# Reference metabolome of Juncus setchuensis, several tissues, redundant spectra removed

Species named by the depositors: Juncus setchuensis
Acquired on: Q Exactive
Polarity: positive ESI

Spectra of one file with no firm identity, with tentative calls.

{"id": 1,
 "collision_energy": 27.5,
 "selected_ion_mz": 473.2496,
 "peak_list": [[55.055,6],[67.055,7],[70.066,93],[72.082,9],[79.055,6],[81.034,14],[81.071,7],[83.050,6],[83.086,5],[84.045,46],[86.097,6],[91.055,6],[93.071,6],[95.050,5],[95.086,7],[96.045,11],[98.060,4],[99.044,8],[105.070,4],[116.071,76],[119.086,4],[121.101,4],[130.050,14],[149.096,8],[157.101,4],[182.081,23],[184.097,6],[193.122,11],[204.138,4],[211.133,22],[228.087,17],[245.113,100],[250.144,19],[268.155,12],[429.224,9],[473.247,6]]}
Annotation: Low-mass fragments fit 149.096 C10H13O+, 130.050 C5H8NO3+, 116.071 C5H10NO2+, 99.044 C5H7O2+, 96.045 C5H6NO+, 95.086 C7H11+, 95.050 C6H7O+, 91.055 C7H7+, 86.097 C5H12N+, 83.086 C6H11+.

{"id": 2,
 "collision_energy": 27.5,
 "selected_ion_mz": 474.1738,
 "peak_list": [[111.056,4],[120.045,3],[123.056,1],[126.066,2],[132.045,24,"C8H6NO+"],[134.060,5,"C8H8NO+"],[137.047,2],[151.062,10,"C6H7N4O+"],[194.067,5,"C7H8N5O2+ (piece *C1CNc2[nH]c(N)nc(=O)c2N1C=O)"],[202.097,1],[230.094,2],[242.092,5,"C13H12N3O2+"],[257.103,5],[259.119,11],[284.114,6],[302.125,14],[327.118,3],[345.131,100,"C15H17N6O4+"],[346.133,2],[474.173,11,"C20H24N7O7+ precursor"]]}
Annotation: Likely Folinic acid, Nc1nc(=O)c2c([nH]1)NCC(CNc1ccc(C(=O)NC(CCC(=O)O)C(=O)O)cc1)N2C=O (C20H23N7O7, [M+H]+). Confidence 0.71.
Possible structures for C20H23N7O7 [M+H]+ (probability): Folinic acid, Nc1nc(=O)c2c([nH]1)NCC(CNc1ccc(C(=O)NC(CCC(=O)O)C(=O)O)cc1)N2C=O (0.71); something else (0.29)

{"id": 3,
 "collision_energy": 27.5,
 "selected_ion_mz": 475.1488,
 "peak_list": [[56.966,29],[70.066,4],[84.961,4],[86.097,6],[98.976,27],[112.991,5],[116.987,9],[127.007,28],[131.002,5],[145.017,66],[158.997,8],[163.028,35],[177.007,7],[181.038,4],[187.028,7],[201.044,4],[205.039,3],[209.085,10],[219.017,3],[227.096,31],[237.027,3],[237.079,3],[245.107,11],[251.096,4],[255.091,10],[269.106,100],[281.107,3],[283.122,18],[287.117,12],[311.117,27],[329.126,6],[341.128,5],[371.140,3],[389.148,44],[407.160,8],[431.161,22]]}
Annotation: Likely metal adduct ion. Confidence 0.61.

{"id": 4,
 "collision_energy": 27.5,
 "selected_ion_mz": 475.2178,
 "peak_list": [[55.055,11,"C4H7+"],[69.034,18,"C4H5O+"],[70.992,10],[72.082,39],[81.034,25,"C5H5O+"],[81.071,19,"C6H9+"],[84.045,14],[85.029,41,"C4H5O2+"],[87.008,20,"C3H3O3+"],[91.055,18,"C7H7+"],[93.070,20,"C7H9+"],[95.050,45,"C6H7O+"],[95.086,11,"C7H11+"],[97.029,14,"C5H5O2+"],[97.065,18,"C6H9O+"],[99.045,16,"C5H7O2+"],[105.019,14,"C3H5O4+"],[105.071,27,"C8H9+"],[107.086,18,"C8H11+"],[109.029,17,"C6H5O2+"],[109.065,37,"C7H9O+"],[109.102,13,"C8H13+"],[118.087,20],[119.086,17,"C9H11+"],[121.101,25,"C9H13+"],[127.039,36,"C6H7O3+"],[131.086,18,"C10H11+"],[133.101,72,"C10H13+"],[147.117,27,"C11H15+"],[153.091,20,"C9H13O2+"],[173.133,36,"C13H17+"],[184.098,13],[191.143,49,"C13H19O+"],[209.154,100,"C13H21O2+"],[227.165,54,"C13H23O3+"],[247.130,42]]}
Annotation: C22H35O11+; most likely C22H34O11 as [M+H]+. No structure assigned. Confidence 0.85.

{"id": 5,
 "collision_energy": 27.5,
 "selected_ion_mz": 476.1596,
 "peak_list": [[55.019,2],[69.929,2],[70.066,1],[79.055,6,"C6H7+"],[86.097,2],[91.055,2],[103.055,6,"C8H7+"],[105.070,51,"C8H9+"],[115.055,10,"C9H7+"],[118.041,4],[131.049,2],[133.065,49,"C9H9O+"],[143.061,4],[161.060,100,"C10H9O2+"],[162.064,2],[193.086,76,"C11H13O3+"],[194.090,2]]}
Annotation: Tentative composition C20H30NO10S+. Confidence 0.69.

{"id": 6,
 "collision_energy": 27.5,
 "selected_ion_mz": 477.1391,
 "peak_list": [[229.050,2],[257.044,4],[272.068,10],[299.056,1],[300.063,32,"C16H12O6+•"],[315.086,100,"C17H15O6+"],[316.089,2],[477.137,1,"C23H25O11+ precursor"]]}
Annotation: [M+H]+ of C23H24O11; probably cirsimarin, COc1cc2oc(-c3ccc(OC4OC(CO)C(O)C(O)C4O)cc3)cc(=O)c2c(O)c1OC or a near isomer. Likely class: Flavonoids. Confidence 0.79.

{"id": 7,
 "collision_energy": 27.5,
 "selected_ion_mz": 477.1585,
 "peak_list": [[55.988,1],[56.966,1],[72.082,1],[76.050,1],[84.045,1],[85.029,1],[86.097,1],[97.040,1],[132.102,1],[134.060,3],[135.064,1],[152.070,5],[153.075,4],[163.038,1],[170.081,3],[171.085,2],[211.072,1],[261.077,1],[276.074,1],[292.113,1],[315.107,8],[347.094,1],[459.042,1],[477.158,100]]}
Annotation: Losses from the precursor: C6H10O5 to 315.107. Low-mass fragments fit 170.081 C8H12NO3+, 132.102 C6H14NO2+, 97.040 C4H5N2O+, 86.097 C5H12N+, 84.045 C4H6NO+. Commonly read as 86.097 (leucine or isoleucine immonium), though other structures fit.

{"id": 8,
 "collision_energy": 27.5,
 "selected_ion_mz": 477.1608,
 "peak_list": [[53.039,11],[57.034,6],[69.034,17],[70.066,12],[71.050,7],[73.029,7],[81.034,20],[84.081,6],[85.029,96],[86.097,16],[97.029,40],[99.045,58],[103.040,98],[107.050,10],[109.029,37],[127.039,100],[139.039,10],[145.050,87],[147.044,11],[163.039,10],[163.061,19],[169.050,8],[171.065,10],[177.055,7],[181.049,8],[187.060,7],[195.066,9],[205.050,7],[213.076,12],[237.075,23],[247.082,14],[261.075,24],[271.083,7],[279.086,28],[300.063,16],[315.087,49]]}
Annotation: Low-mass fragments fit 169.050 C8H9O4+, 163.061 C6H11O5+, 145.050 C6H9O4+, 139.039 C7H7O3+, 127.039 C6H7O3+, 109.029 C6H5O2+, 107.050 C7H7O+, 103.040 C4H7O3+, 99.045 C5H7O2+, 97.029 C5H5O2+, 84.081 C5H10N+. Commonly read as 163.061 (hexose oxonium), though other structures fit.

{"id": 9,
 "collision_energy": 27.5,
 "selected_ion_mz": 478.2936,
 "peak_list": [[55.055,5,"C4H7+"],[56.966,1],[57.071,1],[62.061,2],[67.055,10,"C5H7+"],[69.071,7,"C5H9+"],[79.055,3],[81.071,8,"C6H9+"],[83.086,3],[85.053,1],[86.097,1],[91.055,1],[93.070,2],[95.086,5,"C7H11+"],[97.102,1],[98.061,10,"C5H8NO+"],[98.985,2],[107.086,2],[109.102,1],[112.076,1],[119.086,1],[306.279,100,"C20H36NO+"],[307.282,2],[317.181,1],[337.275,4,"C21H37O3+"],[349.158,1]]}
Annotation: [M+H]+ of C23H44NO7P; probably GP-NAE 18:2, CCCCCC=CCC=CCCCCCCCC(=O)NCCOP(=O)(O)OCC(O)CO or a near isomer. Likely class: Glycerophospholipids. Confidence 0.73.
Possible structures for C23H44NO7P [M+H]+ (probability): GP-NAE 18:2, CCCCCC=CCC=CCCCCCCCC(=O)NCCOP(=O)(O)OCC(O)CO (0.73); something else (0.27)

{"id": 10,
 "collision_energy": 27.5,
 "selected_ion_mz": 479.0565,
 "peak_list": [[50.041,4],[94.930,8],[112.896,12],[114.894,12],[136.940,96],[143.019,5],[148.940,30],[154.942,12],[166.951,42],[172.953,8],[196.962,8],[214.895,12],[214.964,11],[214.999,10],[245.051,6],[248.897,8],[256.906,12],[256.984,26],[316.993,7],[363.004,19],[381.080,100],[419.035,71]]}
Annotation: Likely inorganic or metal-containing ion. Confidence 0.80.

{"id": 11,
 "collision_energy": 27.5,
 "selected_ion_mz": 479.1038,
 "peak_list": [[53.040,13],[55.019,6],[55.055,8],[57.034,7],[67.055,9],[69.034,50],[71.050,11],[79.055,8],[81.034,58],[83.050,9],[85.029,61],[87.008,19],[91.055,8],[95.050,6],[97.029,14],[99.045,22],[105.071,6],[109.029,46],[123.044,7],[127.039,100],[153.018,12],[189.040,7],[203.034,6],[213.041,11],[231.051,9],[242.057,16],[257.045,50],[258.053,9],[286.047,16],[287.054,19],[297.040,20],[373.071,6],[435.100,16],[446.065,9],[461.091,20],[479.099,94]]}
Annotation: Low-mass fragments fit 127.039 C6H7O3+, 123.044 C7H7O2+, 109.029 C6H5O2+, 105.071 C8H9+, 99.045 C5H7O2+, 97.029 C5H5O2+, 87.008 C3H3O3+.

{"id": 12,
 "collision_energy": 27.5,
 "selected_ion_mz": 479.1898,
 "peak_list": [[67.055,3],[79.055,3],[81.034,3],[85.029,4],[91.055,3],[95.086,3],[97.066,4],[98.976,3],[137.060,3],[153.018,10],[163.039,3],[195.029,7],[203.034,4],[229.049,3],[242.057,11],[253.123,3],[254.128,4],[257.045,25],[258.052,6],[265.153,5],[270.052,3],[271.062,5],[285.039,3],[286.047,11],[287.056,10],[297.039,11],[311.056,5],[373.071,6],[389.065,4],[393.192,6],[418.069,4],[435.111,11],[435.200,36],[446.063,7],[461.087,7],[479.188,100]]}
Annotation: Losses from the precursor: CO2 to 435.200. Low-mass fragments fit 95.086 C7H11+, 91.055 C7H7+, 85.029 C4H5O2+.

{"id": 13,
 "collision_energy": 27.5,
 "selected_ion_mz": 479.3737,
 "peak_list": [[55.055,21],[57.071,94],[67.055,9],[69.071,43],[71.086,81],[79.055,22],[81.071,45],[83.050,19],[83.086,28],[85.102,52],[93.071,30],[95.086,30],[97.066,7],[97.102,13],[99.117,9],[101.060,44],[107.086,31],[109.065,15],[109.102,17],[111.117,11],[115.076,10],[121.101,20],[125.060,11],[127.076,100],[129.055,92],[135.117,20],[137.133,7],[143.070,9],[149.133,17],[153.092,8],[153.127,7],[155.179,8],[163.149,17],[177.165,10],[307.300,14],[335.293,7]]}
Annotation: Low-mass fragments fit 163.149 C12H19+, 153.127 C10H17O+, 153.092 C9H13O2+, 149.133 C11H17+, 137.133 C10H17+, 135.117 C10H15+, 129.055 C6H9O3+, 127.076 C7H11O2+, 125.060 C7H9O2+, 121.101 C9H13+, 115.076 C6H11O2+, 111.117 C8H15+, 109.102 C8H13+, 109.065 C7H9O+, 107.086 C8H11+, 101.060 C5H9O2+, 99.117 C7H15+, 97.102 C7H13+, 95.086 C7H11+, 83.050 C5H7O+.

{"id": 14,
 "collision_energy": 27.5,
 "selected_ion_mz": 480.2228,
 "peak_list": [[65.039,3],[75.045,4],[78.047,3],[85.029,3],[91.055,12,"C7H7+"],[93.034,10,"C6H5O+"],[93.070,5,"C7H9+"],[95.050,4],[103.055,6,"C8H7+"],[106.042,24,"C7H6O+•"],[107.050,3],[121.065,26,"C8H9O+"],[125.060,7,"C7H9O2+"],[134.036,4],[137.060,4,"C8H9O2+"],[139.076,3],[149.060,43,"C9H9O2+"],[153.091,11,"C9H13O2+"],[167.034,11,"C8H7O4+"],[167.070,5,"C9H11O3+"],[168.037,6],[177.055,23,"C10H9O3+"],[181.086,19,"C10H13O3+"],[209.081,100,"C11H13O4+"],[210.088,3],[273.071,4],[274.075,3],[275.075,3],[300.062,5],[301.066,10],[302.068,10],[303.071,12,"C12H15O9+"],[315.087,9],[316.090,26],[317.092,23],[318.095,34,"C13H18O9+•"]]}
Annotation: C24H34NO9+; most likely C24H30O9 as [M+NH4]+. No structure assigned. Confidence 0.79.

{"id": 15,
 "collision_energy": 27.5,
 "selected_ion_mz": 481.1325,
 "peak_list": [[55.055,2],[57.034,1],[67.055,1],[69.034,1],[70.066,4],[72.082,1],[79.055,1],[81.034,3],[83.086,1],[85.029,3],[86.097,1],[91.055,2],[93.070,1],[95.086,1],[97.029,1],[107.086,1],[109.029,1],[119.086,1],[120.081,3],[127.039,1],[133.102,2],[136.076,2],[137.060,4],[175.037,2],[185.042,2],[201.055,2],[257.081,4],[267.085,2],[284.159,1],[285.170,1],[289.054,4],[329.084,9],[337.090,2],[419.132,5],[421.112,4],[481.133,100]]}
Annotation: Losses from the precursor: C2H4O2 to 421.112. Low-mass fragments fit 137.060 C8H9O2+, 136.076 C8H10NO+, 133.102 C10H13+, 127.039 C6H7O3+, 120.081 C8H10N+, 119.086 C9H11+, 109.029 C6H5O2+, 107.086 C8H11+, 97.029 C5H5O2+, 95.086 C7H11+, 93.070 C7H9+, 85.029 C4H5O2+. Commonly read as 136.076 (tyrosine immonium), 120.081 (phenylalanine immonium), though other structures fit. Candidate ion formulas, none certain: C23H27N2NaO4PS+, score 0.10.

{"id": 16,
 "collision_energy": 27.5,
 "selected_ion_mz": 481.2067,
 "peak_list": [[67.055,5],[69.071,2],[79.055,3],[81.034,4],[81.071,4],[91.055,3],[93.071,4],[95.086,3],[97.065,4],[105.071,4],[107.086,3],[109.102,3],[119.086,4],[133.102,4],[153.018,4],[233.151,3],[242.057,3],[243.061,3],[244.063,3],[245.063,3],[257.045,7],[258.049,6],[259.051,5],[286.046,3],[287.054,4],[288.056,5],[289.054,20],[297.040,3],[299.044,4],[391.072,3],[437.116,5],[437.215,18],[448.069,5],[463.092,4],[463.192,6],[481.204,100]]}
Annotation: Low-mass fragments fit 133.102 C10H13+, 119.086 C9H11+, 109.102 C8H13+, 107.086 C8H11+, 105.071 C8H9+, 97.065 C6H9O+, 95.086 C7H11+, 91.055 C7H7+, 81.071 C6H9+. Commonly read as 91.055 (benzyl or tropylium), though other structures fit.
